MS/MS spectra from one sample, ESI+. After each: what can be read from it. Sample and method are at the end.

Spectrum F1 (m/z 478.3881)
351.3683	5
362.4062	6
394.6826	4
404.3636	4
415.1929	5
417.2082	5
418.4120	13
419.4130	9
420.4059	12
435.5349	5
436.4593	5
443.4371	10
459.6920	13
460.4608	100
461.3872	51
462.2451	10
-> Best ion formula, uncertain: C29H52NO4+. A better scan would help confirm this. RT 75.3 min.

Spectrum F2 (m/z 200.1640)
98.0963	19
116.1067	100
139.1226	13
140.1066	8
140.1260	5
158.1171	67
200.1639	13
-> Neutral losses: C3H6 to 158.1171. Ion C11H22NO2+, likely [M+H]+ of C11H21NO2; structure open. RT 74.1 min.

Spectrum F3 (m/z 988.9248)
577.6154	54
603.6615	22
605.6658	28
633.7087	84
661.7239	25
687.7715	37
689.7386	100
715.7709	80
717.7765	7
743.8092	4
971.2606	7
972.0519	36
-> Best ion formula, uncertain: C63H122NO6+. RT 73.4 min.

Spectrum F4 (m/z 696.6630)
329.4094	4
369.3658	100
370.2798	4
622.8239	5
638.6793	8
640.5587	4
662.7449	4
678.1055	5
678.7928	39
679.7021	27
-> Best ion formula, uncertain: C47H86NO2+. A better scan would help confirm this. RT 73.6 min.

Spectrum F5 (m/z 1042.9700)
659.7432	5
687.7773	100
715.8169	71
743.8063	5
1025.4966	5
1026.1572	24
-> Best ion formula, uncertain: C67H128NO6+. RT 73.9 min.

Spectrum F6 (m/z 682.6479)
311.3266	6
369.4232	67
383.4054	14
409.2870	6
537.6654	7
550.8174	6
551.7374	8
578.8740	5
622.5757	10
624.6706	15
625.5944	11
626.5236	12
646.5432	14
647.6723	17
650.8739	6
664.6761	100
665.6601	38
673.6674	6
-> Best ion formula, uncertain: C46H84NO2+. A better scan would help confirm this. RT 73.3 min.

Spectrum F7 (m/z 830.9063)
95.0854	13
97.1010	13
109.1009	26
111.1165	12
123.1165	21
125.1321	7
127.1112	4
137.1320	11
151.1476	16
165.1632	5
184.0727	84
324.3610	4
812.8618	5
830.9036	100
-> Low-mass fragments fit 151.1476 C11H19+, 123.1165 C9H15+, 109.1009 C8H13+. RT 73.2 min.

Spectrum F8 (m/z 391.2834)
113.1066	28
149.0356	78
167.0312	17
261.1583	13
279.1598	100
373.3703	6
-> Best ion formula, uncertain: C24H39O4+. Some main peaks are unassigned, so the spectrum may be mixed. RT 74.4 min.

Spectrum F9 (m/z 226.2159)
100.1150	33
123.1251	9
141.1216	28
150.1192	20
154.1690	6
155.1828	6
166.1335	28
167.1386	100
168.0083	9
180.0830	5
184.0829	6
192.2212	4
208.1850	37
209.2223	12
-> Best ion formula, uncertain: C14H28NO+. Some main peaks are unassigned, so the spectrum may be mixed. RT 73.2 min.

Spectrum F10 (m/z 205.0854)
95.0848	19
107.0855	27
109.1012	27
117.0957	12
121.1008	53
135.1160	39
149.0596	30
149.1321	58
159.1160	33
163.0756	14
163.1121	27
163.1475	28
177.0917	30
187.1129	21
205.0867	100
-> Neutral losses: CO to 177.0917, C2H2O to 163.0756. Composition C12H13O3+; not identified further. A better scan would help confirm this. RT 74.3 min.

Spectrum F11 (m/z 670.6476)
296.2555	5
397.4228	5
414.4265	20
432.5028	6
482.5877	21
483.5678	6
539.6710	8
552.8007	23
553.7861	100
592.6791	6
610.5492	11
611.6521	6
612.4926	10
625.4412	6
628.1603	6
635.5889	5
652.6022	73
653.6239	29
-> Neutral losses: NH3 to 653.6239. Best ion formula, uncertain: C45H84NO2+. A better scan would help confirm this. RT 73.9 min.

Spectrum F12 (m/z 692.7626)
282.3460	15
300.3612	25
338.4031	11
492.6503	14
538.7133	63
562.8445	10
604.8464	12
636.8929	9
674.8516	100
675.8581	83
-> Likely inorganic or metal-containing ion. A better scan would help confirm this. RT 74.9 min.

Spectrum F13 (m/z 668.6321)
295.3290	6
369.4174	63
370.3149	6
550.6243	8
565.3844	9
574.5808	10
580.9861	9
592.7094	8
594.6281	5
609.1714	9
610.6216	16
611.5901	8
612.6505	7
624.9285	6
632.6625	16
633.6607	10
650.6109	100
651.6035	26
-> Neutral losses: NH3 to 651.6035. Best ion formula, uncertain: C45H82NO2+. A better scan would help confirm this. RT 73.3 min.

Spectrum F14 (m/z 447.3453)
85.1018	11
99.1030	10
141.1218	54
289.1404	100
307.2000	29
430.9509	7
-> Best ion formula, uncertain: C28H47O4+. Some main peaks are unassigned, so the spectrum may be mixed. RT 74.7 min.

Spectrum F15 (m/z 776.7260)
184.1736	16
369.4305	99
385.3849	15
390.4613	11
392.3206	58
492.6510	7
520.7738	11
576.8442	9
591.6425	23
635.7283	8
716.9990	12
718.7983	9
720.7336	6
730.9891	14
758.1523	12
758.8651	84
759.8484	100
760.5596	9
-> Best ion formula, uncertain: C53H94NO2+. RT 74.5 min.

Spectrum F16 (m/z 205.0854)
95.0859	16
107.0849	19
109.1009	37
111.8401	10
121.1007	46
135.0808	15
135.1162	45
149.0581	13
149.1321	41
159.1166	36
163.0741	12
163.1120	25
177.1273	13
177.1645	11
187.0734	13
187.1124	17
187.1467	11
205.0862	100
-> Neutral losses: C2H2O to 163.0741. Composition C12H13O3+; not identified further. RT 75.3 min.

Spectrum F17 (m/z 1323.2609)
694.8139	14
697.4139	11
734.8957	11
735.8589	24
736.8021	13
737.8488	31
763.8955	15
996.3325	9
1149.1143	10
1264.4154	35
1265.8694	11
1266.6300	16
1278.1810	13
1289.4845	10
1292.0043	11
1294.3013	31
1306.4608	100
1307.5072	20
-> Best ion formula, uncertain: C90H164NO4+. Another ion of the same compound would help confirm this. Some main peaks are unassigned, so the spectrum may be mixed. RT 73.7 min.

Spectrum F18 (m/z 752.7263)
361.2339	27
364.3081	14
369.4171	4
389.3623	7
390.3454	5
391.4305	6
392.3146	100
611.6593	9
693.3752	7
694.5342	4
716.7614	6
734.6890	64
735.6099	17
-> Best ion formula, uncertain: C51H94NO2+. A better scan would help confirm this. RT 75.1 min.

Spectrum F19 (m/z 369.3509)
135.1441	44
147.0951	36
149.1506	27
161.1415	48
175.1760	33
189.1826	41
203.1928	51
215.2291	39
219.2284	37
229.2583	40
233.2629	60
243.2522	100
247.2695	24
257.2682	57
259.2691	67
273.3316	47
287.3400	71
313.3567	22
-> Composition C27H45+; not identified further. A better scan would help confirm this. Some main peaks are unassigned, so the spectrum may be mixed. RT 75.1 min.

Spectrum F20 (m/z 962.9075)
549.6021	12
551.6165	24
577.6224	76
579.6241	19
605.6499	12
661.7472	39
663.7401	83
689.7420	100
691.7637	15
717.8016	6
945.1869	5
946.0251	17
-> Best ion formula, uncertain: C61H120NO6+. Class: Glycerolipids. RT 73.5 min.

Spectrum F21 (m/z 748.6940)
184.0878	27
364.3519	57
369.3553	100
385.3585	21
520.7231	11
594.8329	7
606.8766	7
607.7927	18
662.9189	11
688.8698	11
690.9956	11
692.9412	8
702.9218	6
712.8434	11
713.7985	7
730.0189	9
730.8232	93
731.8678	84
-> Best ion formula, uncertain: C51H90NO2+. RT 73.8 min.

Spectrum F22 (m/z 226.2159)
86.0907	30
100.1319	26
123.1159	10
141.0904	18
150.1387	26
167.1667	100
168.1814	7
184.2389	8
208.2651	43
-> Best ion formula, uncertain: C14H28NO+. RT 74.5 min.

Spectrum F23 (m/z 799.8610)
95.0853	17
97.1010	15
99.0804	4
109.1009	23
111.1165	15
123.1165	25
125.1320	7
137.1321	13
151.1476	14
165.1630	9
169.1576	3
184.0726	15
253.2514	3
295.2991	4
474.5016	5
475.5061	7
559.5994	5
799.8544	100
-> Low-mass fragments fit 123.1165 C9H15+, 109.1009 C8H13+, 95.0853 C7H11+. RT 73.5 min.

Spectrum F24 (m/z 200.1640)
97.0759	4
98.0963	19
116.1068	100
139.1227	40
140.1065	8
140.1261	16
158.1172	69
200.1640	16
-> Neutral losses: C3H6 to 158.1172. Ion C11H22NO2+, likely [M+H]+ of C11H21NO2; structure open. RT 75.1 min.

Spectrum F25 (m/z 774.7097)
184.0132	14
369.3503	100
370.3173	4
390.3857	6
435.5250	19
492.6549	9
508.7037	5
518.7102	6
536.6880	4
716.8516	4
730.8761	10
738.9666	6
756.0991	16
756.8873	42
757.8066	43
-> Likely the lipid CE 26:4 (C53H88O2, [M+NH4]+). RT 73.8 min.

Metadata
Species: Homo sapiens
Acquired on: LTQ Orbitrap Velos
Time: 48 h
Treatment: mock infection (control)
Method: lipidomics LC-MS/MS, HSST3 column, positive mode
Material: primary lung fibroblasts
Dataset: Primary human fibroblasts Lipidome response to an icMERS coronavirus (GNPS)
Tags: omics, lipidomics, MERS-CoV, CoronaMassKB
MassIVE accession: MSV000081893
